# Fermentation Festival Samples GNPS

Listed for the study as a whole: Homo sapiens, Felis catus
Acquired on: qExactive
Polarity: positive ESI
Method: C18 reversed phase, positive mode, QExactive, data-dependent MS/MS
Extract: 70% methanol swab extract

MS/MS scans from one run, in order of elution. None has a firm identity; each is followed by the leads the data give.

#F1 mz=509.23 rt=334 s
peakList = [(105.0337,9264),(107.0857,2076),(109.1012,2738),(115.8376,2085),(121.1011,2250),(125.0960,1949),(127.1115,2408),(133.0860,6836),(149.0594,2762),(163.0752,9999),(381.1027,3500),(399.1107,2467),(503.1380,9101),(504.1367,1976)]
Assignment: By mass alone: 133.0860 C6H13O3+, 127.1115 C8H15O+, 125.0960 C8H13O+, 109.1012 C8H13+, 107.0857 C8H11+.

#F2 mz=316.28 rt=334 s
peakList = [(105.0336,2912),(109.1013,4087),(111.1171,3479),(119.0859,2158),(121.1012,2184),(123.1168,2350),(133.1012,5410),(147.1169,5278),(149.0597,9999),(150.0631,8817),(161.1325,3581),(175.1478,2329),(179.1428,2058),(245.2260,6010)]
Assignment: By mass alone: 111.1171 C8H15+, 109.1013 C8H13+.

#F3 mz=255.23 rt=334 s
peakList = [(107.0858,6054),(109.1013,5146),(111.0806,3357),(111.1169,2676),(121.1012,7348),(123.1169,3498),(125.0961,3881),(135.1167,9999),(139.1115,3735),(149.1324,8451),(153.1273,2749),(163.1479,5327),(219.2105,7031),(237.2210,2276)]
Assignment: By mass alone: 153.1273 C10H17O+, 139.1115 C9H15O+, 125.0961 C8H13O+, 123.1169 C9H15+, 111.1169 C8H15+, 109.1013 C8H13+.

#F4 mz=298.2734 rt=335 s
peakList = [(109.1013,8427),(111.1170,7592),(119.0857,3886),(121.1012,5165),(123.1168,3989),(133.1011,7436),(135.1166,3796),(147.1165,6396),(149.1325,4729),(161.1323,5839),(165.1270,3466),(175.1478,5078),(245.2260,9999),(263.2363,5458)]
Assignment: By mass alone: 123.1168 C9H15+, 111.1170 C8H15+, 109.1013 C8H13+.

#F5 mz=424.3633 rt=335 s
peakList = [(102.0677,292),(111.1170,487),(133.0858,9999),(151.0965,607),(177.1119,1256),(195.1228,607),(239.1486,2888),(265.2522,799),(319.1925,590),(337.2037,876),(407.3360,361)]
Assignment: By mass alone: 151.0965 C6H15O4+, 133.0858 C6H13O3+.

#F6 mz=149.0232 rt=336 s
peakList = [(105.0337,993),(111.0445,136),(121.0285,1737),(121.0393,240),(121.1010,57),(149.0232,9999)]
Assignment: No annotation.

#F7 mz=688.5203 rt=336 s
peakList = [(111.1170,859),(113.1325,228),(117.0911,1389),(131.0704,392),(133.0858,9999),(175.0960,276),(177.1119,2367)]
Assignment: By mass alone: 133.0858 C6H13O3+, 117.0911 C6H13O2+, 111.1170 C8H15+.

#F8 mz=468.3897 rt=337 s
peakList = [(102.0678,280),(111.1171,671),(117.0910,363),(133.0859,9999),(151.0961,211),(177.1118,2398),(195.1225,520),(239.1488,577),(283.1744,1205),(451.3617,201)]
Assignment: By mass alone: 133.0859 C6H13O3+, 111.1171 C8H15+.

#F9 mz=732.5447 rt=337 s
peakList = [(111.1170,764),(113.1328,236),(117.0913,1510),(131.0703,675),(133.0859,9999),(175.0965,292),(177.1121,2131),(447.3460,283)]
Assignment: By mass alone: 133.0859 C6H13O3+, 131.0703 C6H11O3+, 117.0913 C6H13O2+, 111.1170 C8H15+.

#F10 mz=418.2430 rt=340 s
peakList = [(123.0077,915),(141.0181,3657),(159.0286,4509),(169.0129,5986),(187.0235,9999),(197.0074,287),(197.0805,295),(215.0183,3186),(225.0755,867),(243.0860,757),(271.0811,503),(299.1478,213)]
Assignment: By mass alone: 159.0286 C6H7O5+, 141.0181 C6H5O4+.

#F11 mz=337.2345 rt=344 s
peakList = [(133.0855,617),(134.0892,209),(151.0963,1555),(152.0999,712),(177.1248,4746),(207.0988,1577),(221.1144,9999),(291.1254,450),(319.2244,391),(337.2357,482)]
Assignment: By mass alone: 151.0963 C6H15O4+, 133.0855 C6H13O3+.

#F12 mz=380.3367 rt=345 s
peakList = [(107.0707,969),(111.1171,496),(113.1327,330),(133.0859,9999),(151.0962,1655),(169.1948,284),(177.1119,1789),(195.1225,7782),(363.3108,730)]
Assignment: By mass alone: 133.0859 C6H13O3+, 107.0707 C4H11O3+.

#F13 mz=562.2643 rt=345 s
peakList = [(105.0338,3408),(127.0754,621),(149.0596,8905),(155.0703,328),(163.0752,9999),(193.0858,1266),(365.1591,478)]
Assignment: By mass alone: 127.0754 C7H11O2+.

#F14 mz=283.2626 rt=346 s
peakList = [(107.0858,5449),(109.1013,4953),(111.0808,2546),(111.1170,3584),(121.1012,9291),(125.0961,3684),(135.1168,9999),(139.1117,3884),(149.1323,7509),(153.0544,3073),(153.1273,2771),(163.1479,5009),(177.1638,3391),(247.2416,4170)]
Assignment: By mass alone: 153.1273 C10H17O+, 139.1117 C9H15O+, 125.0961 C8H13O+, 111.1170 C8H15+, 111.0808 C7H11O+, 109.1013 C8H13+.

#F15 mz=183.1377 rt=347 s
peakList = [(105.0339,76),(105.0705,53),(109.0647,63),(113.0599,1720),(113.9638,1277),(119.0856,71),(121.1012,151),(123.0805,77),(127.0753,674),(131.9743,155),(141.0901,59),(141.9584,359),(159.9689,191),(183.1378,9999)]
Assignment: By mass alone: 127.0753 C7H11O2+, 113.0599 C6H9O2+.

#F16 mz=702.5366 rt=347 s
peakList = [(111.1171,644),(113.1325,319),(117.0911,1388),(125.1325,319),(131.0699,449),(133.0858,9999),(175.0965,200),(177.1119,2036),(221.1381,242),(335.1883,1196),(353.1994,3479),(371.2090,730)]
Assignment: By mass alone: 133.0858 C6H13O3+, 117.0911 C6H13O2+, 111.1171 C8H15+.

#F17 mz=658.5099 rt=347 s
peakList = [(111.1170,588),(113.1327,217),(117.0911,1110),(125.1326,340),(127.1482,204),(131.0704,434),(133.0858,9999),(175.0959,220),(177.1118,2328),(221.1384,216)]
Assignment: By mass alone: 133.0858 C6H13O3+, 117.0911 C6H13O2+, 111.1170 C8H15+.

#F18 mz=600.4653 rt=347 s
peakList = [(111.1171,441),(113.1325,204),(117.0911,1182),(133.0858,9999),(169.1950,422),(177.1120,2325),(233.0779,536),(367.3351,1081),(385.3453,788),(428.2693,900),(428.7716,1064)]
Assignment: By mass alone: 133.0858 C6H13O3+, 117.0911 C6H13O2+.

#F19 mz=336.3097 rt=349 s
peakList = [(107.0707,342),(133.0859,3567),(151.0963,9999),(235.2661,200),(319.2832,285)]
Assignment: By mass alone: 151.0963 C6H15O4+, 133.0859 C6H13O3+.

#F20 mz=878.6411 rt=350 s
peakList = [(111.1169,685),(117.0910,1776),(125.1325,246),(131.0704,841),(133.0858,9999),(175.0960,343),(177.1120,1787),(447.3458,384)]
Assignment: By mass alone: 133.0858 C6H13O3+, 131.0704 C6H11O3+, 117.0910 C6H13O2+, 111.1169 C8H15+.

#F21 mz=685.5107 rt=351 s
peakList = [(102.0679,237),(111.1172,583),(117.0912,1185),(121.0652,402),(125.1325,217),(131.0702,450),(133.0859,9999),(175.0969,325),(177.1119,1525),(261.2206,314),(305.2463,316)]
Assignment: By mass alone: 133.0859 C6H13O3+, 117.0912 C6H13O2+, 111.1172 C8H15+.

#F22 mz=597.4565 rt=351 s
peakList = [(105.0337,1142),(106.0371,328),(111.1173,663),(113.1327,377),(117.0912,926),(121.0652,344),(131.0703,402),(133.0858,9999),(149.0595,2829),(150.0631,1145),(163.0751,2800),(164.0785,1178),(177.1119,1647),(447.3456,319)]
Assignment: By mass alone: 133.0858 C6H13O3+, 117.0912 C6H13O2+, 111.1173 C8H15+.

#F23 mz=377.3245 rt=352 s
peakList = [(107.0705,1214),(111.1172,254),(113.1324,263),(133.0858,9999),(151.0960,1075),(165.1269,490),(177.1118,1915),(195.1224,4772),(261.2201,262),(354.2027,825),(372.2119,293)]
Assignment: By mass alone: 133.0858 C6H13O3+, 107.0705 C4H11O3+.

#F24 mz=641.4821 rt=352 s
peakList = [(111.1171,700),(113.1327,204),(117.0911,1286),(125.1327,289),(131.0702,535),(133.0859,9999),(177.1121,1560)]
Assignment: By mass alone: 133.0859 C6H13O3+, 131.0702 C6H11O3+, 117.0911 C6H13O2+, 111.1171 C8H15+.

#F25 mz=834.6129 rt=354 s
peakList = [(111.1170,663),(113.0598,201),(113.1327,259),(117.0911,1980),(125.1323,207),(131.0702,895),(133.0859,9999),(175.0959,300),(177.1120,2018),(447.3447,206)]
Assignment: By mass alone: 133.0859 C6H13O3+, 131.0702 C6H11O3+, 117.0911 C6H13O2+, 111.1170 C8H15+.

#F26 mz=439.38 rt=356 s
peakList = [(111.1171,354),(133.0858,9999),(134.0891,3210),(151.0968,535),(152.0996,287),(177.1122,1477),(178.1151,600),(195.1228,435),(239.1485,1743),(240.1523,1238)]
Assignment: Ion formula probably C23H52NO6+. The selected precursor is its M+1 isotope peak. Estimated probability 0.66.

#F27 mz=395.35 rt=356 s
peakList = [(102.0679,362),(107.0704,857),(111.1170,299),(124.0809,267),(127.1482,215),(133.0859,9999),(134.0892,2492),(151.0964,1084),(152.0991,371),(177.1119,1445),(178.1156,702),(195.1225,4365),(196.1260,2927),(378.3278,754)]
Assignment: By mass alone: 151.0964 C6H15O4+, 133.0859 C6H13O3+, 107.0704 C4H11O3+.

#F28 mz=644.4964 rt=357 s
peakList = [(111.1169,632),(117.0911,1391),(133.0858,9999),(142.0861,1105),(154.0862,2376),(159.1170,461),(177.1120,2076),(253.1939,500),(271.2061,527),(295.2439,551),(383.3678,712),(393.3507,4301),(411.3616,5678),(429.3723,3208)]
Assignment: By mass alone: 154.0862 C8H12NO2+, 142.0861 C7H12NO2+, 133.0858 C6H13O3+, 117.0911 C6H13O2+, 111.1169 C8H15+.

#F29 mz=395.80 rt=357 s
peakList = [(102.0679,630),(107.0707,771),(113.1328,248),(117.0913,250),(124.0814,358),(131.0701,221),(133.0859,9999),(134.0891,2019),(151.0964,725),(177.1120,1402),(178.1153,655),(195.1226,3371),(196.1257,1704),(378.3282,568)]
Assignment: By mass alone: 151.0964 C6H15O4+, 133.0859 C6H13O3+, 107.0707 C4H11O3+.
